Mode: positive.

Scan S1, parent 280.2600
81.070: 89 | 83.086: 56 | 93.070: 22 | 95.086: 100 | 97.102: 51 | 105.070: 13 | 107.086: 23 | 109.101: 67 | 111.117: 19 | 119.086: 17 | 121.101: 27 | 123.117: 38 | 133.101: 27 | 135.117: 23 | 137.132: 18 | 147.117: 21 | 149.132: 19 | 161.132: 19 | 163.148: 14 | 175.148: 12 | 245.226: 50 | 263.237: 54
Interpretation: Not annotated. Eluted at 333 s.

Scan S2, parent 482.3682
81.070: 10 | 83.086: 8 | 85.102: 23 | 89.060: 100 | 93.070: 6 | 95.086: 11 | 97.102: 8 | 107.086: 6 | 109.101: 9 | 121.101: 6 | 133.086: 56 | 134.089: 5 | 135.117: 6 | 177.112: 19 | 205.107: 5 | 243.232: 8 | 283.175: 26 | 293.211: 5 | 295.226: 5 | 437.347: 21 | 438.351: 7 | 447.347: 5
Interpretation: Ion C24H52NO8+, likely [M+NH4]+ of C24H48O8; structure open. Confidence 0.83. Eluted at 332 s.
Peaks:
  81.070 = C6H9+
  83.086 = C6H11+
  85.102 = C6H13+
  89.060 = C4H9O2+
  93.070 = C7H9+
  95.086 = C7H11+
  97.102 = C7H13+
  107.086 = C8H11+
  109.101 = C8H13+
  177.112 = C8H17O4+
  205.107 = C9H17O5+
  243.232 = C15H31O2+
  283.175 = C12H27O7+ (loss of C12H25NO)
  437.347 = C23H49O7+ (loss of CH3NO)

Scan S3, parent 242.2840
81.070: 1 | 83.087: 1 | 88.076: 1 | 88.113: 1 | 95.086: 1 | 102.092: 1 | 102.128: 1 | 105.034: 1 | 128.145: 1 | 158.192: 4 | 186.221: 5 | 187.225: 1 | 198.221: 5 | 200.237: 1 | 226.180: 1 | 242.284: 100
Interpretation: Ion formula C16H36N+; adduct and structure open. A better scan would help confirm this. Confidence 0.98. Eluted at 332 s.
Peaks:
  102.128 = C6H16N+ (loss of C10H20)
  186.221 = C12H28N+ (loss of C4H8)
  198.221 = C13H28N+ (loss of C3H8)
  200.237 = C13H30N+ (loss of C3H6)
  242.284 = precursor

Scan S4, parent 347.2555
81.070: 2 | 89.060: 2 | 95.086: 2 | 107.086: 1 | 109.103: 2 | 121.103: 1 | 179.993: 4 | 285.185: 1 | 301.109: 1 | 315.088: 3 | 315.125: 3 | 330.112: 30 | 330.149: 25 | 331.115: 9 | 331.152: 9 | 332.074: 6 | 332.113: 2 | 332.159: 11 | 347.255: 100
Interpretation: Ion formula C20H36NaO3+; adduct and structure open. This ion alone may not settle the call. Eluted at 333 s.

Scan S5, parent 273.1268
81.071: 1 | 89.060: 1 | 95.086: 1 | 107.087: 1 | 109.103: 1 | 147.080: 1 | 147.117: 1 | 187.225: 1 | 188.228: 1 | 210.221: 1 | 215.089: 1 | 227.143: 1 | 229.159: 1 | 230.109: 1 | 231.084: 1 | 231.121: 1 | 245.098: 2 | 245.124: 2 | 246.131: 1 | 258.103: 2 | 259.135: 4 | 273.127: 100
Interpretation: Ion formula probably C20H17O+. A better scan would help confirm this. Eluted at 332 s.

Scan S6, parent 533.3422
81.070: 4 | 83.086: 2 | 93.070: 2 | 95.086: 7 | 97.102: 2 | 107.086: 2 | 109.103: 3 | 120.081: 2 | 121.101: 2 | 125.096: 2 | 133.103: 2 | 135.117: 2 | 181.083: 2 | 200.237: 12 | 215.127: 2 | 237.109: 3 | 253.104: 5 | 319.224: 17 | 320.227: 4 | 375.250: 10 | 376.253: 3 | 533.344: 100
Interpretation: Low-mass fragments fit 120.081 C8H10N+, 107.086 C8H11+, 97.102 C7H13+, 95.086 C7H11+, 93.070 C7H9+, 83.086 C6H11+, 81.070 C6H9+. Eluted at 333 s.

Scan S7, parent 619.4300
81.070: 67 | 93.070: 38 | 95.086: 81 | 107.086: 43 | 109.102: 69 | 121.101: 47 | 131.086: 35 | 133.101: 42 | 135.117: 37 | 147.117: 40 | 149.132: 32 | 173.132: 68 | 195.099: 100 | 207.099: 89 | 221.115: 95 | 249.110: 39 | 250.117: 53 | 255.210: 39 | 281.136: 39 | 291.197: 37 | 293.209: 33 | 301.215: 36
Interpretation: Candidate ion formulas, none certain: C35H59N2O7+ 0.08. Low-mass fragments fit 173.132 C13H17+, 149.132 C11H17+, 147.117 C11H15+, 131.086 C10H11+, 109.102 C8H13+, 107.086 C8H11+, 95.086 C7H11+, 93.070 C7H9+, 81.070 C6H9+. Eluted at 333 s.

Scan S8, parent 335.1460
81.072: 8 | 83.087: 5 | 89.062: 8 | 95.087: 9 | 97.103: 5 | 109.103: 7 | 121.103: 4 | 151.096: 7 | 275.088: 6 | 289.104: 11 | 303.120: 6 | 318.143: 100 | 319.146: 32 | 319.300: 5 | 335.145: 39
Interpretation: Ion formula probably C16H24NaO6+. This spectrum alone may not be enough to confirm it. Confidence 0.63. Eluted at 332 s.
Peaks:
  151.096 = C6H15O4+ (loss of C10H9NaO2)
  275.088 = C13H16NaO5+ (loss of C3H8O)
  289.104 = C14H18NaO5+ (loss of C2H6O)
  303.120 = C15H20NaO5+ (loss of CH4O)
  318.143 = C16H23NaO5+•
  335.145 = precursor

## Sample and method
Study organism: Homo sapiens
Mass spectrometer: Q Exactive
Preparation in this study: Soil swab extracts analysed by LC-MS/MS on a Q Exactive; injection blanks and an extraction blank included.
Sample metadata: setting: pine forest; treatment: corpse decomposition; time: 14 days since placement; material: soil beneath corpse left hip; health: post rupture
Project: Soil from Forensics Body Decomposition Project
Accession: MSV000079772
